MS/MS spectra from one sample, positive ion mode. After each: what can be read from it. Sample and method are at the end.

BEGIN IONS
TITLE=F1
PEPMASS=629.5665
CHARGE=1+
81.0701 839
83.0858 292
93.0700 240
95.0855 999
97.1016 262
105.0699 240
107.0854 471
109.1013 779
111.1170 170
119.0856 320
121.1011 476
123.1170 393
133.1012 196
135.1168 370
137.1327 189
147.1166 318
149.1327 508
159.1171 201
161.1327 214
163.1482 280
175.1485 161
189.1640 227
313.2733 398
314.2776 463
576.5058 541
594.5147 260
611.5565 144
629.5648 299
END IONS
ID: Precursor loses H2O to 611.5565. Tentative formulas, best first: C45H73O+ 0.85. If right, neutral C45H72O, [M+H]+. Assuming C45H73O+: main product ions: 611.5565 C45H71+, 189.1640 C14H21+, 175.1485 C13H19+, 163.1482 C12H19+, 161.1327 C12H17+, 159.1171 C12H15+, 149.1327 C11H17+, 147.1166 C11H15+, 137.1327 C10H17+, 135.1168 C10H15+, 133.1012 C10H13+, 123.1170 C9H15+, 119.0856 C9H11+, 111.1170 C8H15+, 109.1013 C8H13+, 107.0854 C8H11+, 105.0699 C8H9+, 97.1016 C7H13+, 95.0855 C7H11+, 93.0700 C7H9+, 83.0858 C6H11+, 81.0701 C6H9+. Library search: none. tR 11.5 min.

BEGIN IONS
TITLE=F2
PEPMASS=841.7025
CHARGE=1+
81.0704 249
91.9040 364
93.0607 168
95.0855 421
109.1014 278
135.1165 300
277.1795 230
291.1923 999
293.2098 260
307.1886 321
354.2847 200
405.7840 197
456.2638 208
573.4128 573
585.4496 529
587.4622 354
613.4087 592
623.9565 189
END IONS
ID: Small ions: 135.1165 C10H15+, 109.1014 C8H13+, 95.0855 C7H11+, 81.0704 C6H9+. No confident formula. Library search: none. tR 11.6 min.

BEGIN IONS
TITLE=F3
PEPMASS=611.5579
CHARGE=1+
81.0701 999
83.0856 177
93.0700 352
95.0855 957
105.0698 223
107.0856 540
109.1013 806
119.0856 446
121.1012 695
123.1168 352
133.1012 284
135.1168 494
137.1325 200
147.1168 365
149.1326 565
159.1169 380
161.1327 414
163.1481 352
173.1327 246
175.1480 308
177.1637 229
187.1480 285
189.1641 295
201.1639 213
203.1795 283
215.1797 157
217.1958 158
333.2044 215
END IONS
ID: Small ions: 173.1327 C13H17+, 163.1481 C12H19+, 161.1327 C12H17+, 159.1169 C12H15+, 149.1326 C11H17+, 147.1168 C11H15+, 137.1325 C10H17+, 135.1168 C10H15+, 133.1012 C10H13+, 123.1168 C9H15+, 119.0856 C9H11+, 109.1013 C8H13+, 107.0856 C8H11+, 105.0698 C8H9+, 95.0855 C7H11+, 93.0700 C7H9+, 83.0856 C6H11+, 81.0701 C6H9+. Tentative formulas, best first: C45H71+ 0.15. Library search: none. tR 11.5 min.

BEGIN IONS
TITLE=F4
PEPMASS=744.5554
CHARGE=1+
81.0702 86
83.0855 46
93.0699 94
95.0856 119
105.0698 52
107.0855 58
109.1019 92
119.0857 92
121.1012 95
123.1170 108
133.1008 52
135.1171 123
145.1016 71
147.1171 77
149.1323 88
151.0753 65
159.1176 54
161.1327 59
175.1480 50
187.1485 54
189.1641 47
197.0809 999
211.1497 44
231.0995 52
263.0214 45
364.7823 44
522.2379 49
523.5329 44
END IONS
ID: Best ion formula, uncertain: C48H74NO5+. (p = 0.51). tR 11.5 min.
Peak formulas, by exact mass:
  81.0702 C6H9+
  83.0855 C6H11+
  93.0699 C7H9+
  95.0856 C7H11+
  105.0698 C8H9+
  107.0855 C8H11+
  109.1019 C8H13+
  119.0857 C9H11+
  123.1170 C9H15+
  133.1008 C10H13+
  135.1171 C10H15+
  145.1016 C11H13+
  147.1171 C11H15+
  149.1323 C11H17+
  151.0753 C9H11O2+
  159.1176 C12H15+
  161.1327 C12H17+
  175.1480 C13H19+
  187.1485 C14H19+
  189.1641 C14H21+
  197.0809 C10H13O4+

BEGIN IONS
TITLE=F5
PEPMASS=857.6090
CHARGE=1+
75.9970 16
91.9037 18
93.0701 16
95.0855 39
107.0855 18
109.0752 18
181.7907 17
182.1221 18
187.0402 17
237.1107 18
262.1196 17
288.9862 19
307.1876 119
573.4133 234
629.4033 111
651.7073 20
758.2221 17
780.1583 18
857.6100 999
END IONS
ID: Small ions: 107.0855 C8H11+, 95.0855 C7H11+, 93.0701 C7H9+. No confident formula. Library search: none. tR 11.2 min.

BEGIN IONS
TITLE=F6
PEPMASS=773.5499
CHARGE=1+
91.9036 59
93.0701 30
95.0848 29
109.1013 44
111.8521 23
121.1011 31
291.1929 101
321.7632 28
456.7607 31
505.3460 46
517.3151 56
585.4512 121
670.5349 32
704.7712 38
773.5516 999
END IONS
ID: Small ions: 109.1013 C8H13+, 93.0701 C7H9+. No confident formula. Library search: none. tR 11.4 min.

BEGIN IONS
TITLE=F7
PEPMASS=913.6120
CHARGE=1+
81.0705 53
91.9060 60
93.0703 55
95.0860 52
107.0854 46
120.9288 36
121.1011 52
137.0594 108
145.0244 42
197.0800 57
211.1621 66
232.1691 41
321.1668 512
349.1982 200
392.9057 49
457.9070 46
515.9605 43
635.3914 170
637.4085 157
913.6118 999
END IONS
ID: Small ions: 107.0854 C8H11+, 95.0860 C7H11+, 93.0703 C7H9+, 81.0705 C6H9+. No confident formula. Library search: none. tR 11.5 min.

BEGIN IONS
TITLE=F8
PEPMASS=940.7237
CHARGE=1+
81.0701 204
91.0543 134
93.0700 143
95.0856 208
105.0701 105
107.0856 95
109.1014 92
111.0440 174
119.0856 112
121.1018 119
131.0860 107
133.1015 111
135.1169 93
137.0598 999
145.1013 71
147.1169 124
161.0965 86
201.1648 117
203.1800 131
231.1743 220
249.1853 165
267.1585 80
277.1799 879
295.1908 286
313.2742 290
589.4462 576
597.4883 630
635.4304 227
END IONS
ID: Small ions: 147.1169 C11H15+, 145.1013 C11H13+, 135.1169 C10H15+, 133.1015 C10H13+, 131.0860 C10H11+, 119.0856 C9H11+, 111.0440 C6H7O2+, 109.1014 C8H13+, 107.0856 C8H11+, 105.0701 C8H9+, 95.0856 C7H11+, 93.0700 C7H9+, 91.0543 C7H7+, 81.0701 C6H9+. No confident formula. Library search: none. tR 11.3 min.

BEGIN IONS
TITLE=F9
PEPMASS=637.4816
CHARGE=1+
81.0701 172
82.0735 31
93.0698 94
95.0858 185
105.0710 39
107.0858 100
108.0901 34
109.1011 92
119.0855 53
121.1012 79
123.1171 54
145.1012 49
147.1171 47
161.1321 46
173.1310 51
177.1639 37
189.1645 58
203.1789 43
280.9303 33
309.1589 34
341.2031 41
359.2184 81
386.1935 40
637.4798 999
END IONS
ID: Best ion formula, uncertain: C39H66NaO5+. tR 11.5 min.
Peak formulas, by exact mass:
  81.0701 C6H9+
  93.0698 C7H9+
  95.0858 C7H11+
  107.0858 C8H11+
  109.1011 C8H13+
  119.0855 C9H11+
  123.1171 C9H15+
  145.1012 C11H13+
  147.1171 C11H15+
  161.1321 C12H17+
  177.1639 C13H21+
  189.1645 C14H21+
  203.1789 C15H23+
  359.2184 C20H32NaO4+
  637.4798 C39H66NaO5+ precursor

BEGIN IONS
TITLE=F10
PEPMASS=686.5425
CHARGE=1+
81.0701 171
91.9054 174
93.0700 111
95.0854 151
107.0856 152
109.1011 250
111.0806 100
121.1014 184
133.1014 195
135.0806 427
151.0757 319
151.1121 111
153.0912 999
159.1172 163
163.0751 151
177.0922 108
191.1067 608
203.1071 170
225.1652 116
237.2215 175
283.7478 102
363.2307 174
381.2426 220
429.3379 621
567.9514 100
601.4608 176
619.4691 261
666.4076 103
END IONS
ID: Best ion formula, uncertain: C35H76NO11+. The call may need more than this one scan. (p = 0.55). tR 11.3 min.
Peak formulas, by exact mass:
  81.0701 C6H9+
  93.0700 C7H9+
  95.0854 C7H11+
  107.0856 C8H11+
  109.1011 C8H13+
  111.0806 C7H11O+
  133.1014 C10H13+
  135.0806 C9H11O+
  151.0757 C9H11O2+
  151.1121 C10H15O+
  153.0912 C9H13O2+
  159.1172 C12H15+
  163.0751 C10H11O2+
  191.1067 C12H15O2+
  203.1071 C13H15O2+
  237.2215 C16H29O+
Ranked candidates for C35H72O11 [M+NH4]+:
  CCCCCCCCCCCCCCCOCCOCCOCCOCCOCCOCCOCCOCCOCCOCCO, p=0.12
  not listed, p=0.88

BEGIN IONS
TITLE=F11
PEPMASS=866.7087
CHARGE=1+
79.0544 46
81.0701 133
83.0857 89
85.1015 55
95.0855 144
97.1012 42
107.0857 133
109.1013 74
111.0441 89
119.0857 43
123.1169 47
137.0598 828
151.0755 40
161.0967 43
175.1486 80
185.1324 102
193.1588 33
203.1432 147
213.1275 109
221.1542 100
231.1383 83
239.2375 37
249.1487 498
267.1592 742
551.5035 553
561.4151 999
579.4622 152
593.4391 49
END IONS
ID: C51H96NO9+; most likely C51H92O9 as [M+NH4]+. No structure assigned. Another ion of the same compound would help confirm this. (p = 0.83). tR 11.3 min.
Peak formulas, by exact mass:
  79.0544 C6H7+
  81.0701 C6H9+
  83.0857 C6H11+
  85.1015 C6H13+
  95.0855 C7H11+
  97.1012 C7H13+
  107.0857 C8H11+
  109.1013 C8H13+
  111.0441 C6H7O2+
  119.0857 C9H11+
  123.1169 C9H15+
  137.0598 C8H9O2+
  161.0967 C11H13O+
  175.1486 C13H19+
  185.1324 C14H17+
  203.1432 C14H19O+
  213.1275 C15H17O+
  221.1542 C14H21O2+
  231.1383 C15H19O2+
  249.1487 C15H21O3+
  267.1592 C15H23O4+
  551.5035 C35H67O4+
  579.4622 C35H63O6+

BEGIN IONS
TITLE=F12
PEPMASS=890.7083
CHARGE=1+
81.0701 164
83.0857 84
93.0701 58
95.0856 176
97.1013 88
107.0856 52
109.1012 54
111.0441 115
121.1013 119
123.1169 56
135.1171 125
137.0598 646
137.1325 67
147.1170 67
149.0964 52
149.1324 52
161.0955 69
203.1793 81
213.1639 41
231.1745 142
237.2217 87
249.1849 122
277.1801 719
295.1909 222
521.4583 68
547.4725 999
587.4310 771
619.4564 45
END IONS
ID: Small ions: 149.1324 C11H17+, 149.0964 C10H13O+, 147.1170 C11H15+, 137.1325 C10H17+, 135.1171 C10H15+, 123.1169 C9H15+, 111.0441 C6H7O2+, 109.1012 C8H13+, 107.0856 C8H11+, 97.1013 C7H13+, 95.0856 C7H11+, 93.0701 C7H9+, 83.0857 C6H11+, 81.0701 C6H9+. No confident formula. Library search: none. tR 11.6 min.

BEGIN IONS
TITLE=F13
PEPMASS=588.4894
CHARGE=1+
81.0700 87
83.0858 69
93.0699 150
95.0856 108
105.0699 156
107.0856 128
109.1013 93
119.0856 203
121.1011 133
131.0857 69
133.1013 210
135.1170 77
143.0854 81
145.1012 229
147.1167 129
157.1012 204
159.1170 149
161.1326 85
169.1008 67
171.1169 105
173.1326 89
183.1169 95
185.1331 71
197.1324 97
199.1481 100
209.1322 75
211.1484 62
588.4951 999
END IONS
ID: Small ions: 173.1326 C13H17+, 171.1169 C13H15+, 169.1008 C13H13+, 161.1326 C12H17+, 159.1170 C12H15+, 157.1012 C12H13+, 147.1167 C11H15+, 145.1012 C11H13+, 143.0854 C11H11+, 135.1170 C10H15+, 133.1013 C10H13+, 131.0857 C10H11+, 119.0856 C9H11+, 109.1013 C8H13+, 107.0856 C8H11+, 105.0699 C8H9+, 95.0856 C7H11+, 93.0699 C7H9+, 83.0858 C6H11+, 81.0700 C6H9+. Tentative formulas, best first: C39H62N3O+ 0.16. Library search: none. tR 11.3 min.

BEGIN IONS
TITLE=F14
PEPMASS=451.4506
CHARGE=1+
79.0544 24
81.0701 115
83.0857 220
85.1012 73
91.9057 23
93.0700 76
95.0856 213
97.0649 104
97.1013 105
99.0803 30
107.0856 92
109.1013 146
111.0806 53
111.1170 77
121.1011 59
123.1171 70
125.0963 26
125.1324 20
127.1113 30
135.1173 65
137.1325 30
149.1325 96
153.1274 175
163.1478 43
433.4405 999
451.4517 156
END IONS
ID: Best ion formula, uncertain: C30H59O2+. (p = 0.82). tR 11.2 min.
Peak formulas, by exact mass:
  81.0701 C6H9+
  83.0857 C6H11+
  85.1012 C6H13+
  93.0700 C7H9+
  95.0856 C7H11+
  97.0649 C6H9O+
  97.1013 C7H13+
  107.0856 C8H11+
  109.1013 C8H13+
  111.0806 C7H11O+
  111.1170 C8H15+
  123.1171 C9H15+
  135.1173 C10H15+
  149.1325 C11H17+
  153.1274 C10H17O+
  163.1478 C12H19+
  433.4405 C30H57O+ (loss of H2O)
  451.4517 C30H59O2+ precursor

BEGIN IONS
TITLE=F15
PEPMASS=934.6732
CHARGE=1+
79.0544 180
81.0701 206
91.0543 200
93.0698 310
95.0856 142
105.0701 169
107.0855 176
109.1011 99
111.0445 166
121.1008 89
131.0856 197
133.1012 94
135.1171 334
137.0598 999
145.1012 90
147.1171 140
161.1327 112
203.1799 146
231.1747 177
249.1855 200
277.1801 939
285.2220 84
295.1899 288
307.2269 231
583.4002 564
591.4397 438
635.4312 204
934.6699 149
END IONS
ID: Small ions: 161.1327 C12H17+, 147.1171 C11H15+, 145.1012 C11H13+, 135.1171 C10H15+, 133.1012 C10H13+, 131.0856 C10H11+, 111.0445 C6H7O2+, 109.1011 C8H13+, 107.0855 C8H11+, 105.0701 C8H9+, 95.0856 C7H11+, 93.0698 C7H9+, 91.0543 C7H7+, 81.0701 C6H9+, 79.0544 C6H7+. Often a marker: 91.0543 (benzyl or tropylium); isomers are possible. No confident formula. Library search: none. tR 11.6 min.

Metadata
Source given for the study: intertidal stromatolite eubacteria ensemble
Mass spectrometer: Q Exactive
Preparation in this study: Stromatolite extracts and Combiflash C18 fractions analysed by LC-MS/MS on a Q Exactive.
Setting: intertidal pool
Project: South African Stromatolites 03/18 Scoenmakerskop
Accession: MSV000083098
